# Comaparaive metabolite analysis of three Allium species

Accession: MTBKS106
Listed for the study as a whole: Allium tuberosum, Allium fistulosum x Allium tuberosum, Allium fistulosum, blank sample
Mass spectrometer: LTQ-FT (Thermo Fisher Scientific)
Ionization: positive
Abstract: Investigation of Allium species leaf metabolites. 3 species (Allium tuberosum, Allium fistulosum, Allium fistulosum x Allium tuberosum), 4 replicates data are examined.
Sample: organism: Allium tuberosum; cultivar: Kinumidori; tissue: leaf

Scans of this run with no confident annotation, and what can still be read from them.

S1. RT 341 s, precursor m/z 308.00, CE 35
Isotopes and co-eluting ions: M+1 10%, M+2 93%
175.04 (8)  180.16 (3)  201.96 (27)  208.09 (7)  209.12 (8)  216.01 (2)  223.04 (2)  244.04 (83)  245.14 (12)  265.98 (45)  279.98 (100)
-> Reads as inorganic or metal-containing ion. This scan alone may not settle the call.

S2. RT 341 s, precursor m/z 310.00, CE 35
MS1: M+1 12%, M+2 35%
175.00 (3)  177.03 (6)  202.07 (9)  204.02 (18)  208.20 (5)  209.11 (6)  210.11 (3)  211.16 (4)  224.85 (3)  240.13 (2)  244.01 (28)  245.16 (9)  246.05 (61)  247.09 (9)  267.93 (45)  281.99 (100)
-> Reads as inorganic or metal-containing ion. This scan alone may not settle the call.

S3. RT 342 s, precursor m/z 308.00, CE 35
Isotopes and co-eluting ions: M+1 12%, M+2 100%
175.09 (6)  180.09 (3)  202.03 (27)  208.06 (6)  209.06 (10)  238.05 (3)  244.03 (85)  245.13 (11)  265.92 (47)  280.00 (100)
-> Reads as inorganic or metal-containing ion. This scan alone may not settle the call.

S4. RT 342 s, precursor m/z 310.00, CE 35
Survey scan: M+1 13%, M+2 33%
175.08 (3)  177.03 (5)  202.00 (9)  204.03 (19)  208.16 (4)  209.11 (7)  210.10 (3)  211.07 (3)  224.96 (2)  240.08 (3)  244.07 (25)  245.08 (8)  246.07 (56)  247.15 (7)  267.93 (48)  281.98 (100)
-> Reads as inorganic or metal-containing ion. This scan alone may not settle the call.

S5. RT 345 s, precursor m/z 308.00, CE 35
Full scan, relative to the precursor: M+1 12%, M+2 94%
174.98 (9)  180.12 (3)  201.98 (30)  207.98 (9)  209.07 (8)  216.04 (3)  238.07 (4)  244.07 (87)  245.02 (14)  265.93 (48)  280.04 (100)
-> Reads as inorganic or metal-containing ion. This scan alone may not settle the call.

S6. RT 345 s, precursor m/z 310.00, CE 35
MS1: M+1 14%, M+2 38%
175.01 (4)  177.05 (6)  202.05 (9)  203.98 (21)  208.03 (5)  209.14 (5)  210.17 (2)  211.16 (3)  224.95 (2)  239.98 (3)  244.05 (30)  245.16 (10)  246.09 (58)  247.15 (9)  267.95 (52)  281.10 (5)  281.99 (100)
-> Reads as inorganic or metal-containing ion. This scan alone may not settle the call.

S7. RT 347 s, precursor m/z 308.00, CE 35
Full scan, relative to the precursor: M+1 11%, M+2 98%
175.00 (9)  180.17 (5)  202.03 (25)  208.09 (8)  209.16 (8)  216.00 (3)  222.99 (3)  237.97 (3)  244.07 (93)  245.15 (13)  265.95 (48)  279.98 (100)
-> Reads as inorganic or metal-containing ion. This scan alone may not settle the call.

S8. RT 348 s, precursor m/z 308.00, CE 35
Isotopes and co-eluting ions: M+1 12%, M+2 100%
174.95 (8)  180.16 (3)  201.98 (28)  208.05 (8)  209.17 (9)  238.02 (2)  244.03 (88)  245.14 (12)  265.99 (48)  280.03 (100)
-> Reads as inorganic or metal-containing ion. This scan alone may not settle the call.
